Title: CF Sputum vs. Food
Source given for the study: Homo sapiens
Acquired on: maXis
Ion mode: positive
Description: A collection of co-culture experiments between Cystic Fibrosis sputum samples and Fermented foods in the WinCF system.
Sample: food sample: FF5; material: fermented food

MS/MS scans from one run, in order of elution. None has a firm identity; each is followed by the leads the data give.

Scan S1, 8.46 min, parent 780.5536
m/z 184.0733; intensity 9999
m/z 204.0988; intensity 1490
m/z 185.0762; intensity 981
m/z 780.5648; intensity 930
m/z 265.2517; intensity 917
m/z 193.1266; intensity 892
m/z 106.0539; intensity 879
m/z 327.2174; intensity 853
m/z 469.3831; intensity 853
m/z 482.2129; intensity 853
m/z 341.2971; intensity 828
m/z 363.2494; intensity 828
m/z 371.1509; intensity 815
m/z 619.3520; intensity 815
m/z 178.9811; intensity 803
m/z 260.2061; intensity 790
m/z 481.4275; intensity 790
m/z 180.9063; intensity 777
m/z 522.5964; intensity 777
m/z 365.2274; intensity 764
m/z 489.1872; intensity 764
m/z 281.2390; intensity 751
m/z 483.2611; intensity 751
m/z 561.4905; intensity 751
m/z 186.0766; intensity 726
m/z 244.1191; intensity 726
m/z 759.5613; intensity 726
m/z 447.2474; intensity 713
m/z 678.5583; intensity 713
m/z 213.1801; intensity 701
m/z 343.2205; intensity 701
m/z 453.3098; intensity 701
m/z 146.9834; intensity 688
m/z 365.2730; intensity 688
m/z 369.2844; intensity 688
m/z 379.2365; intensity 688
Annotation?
Likely the lipid PC 36:5 (C44H78NO8P, [M+H]+).
Assigned peaks: 678.5583 C41H77NO4P+; 561.4905 C36H65O4+; 481.4275 C30H57O4+; 469.3831 C28H54O3P+; 365.2274 C28H29+; 327.2174 C18H31O5+; 265.2517 C18H33O+; 244.1191 C11H18NO5+

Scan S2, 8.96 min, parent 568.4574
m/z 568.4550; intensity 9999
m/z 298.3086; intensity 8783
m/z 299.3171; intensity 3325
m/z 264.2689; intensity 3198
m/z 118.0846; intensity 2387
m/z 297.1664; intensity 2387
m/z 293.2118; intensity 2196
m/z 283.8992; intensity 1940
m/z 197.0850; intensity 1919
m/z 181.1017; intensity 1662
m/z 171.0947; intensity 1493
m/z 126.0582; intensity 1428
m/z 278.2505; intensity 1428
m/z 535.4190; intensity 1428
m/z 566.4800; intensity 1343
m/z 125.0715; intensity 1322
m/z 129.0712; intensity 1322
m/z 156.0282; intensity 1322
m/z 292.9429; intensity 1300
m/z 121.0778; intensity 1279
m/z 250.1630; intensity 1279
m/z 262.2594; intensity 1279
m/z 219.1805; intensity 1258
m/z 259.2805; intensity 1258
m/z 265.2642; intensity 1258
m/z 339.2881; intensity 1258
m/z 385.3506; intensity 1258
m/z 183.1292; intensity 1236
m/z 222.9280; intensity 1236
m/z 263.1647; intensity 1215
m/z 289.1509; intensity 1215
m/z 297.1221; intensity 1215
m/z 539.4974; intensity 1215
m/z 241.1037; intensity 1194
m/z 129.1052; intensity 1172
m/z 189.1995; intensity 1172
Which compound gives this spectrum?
Ion formula probably C33H62NO6+. This scan alone may not settle the call.

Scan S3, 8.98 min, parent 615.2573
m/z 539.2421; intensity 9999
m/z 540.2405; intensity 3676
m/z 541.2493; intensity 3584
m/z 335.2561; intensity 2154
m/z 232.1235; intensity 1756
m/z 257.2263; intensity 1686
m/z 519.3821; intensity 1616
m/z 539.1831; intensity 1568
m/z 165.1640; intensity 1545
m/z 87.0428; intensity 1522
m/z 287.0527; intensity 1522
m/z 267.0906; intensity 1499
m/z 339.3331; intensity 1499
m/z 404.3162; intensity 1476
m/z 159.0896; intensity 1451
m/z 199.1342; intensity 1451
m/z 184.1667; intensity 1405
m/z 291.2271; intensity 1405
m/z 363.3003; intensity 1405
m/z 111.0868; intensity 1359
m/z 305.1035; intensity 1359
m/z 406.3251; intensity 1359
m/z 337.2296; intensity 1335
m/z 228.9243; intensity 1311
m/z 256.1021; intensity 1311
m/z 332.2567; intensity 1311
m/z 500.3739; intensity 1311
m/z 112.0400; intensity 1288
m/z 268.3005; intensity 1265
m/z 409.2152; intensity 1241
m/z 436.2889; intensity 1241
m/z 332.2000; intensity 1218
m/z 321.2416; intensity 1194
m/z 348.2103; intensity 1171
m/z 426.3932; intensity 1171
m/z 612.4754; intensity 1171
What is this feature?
Ion formula probably C35H36N4NaO5+. Another ion of the same compound would help confirm this.
Assigned peaks: 541.2493 C34H34N2NaO3+; 540.2405 C34H33N2NaO3+•; 539.2421 C33H32N4NaO2+; 348.2103 C24H28O2+•; 337.2296 C22H29N2O+; 305.1035 C17H13N4O2+; 267.0906 C17H12N2Na+; 257.2263 C19H29+; 199.1342 C11H19O3+; 165.1640 C12H21+; 159.0896 C8H12N2Na+; 112.0400 C5H6NO2+
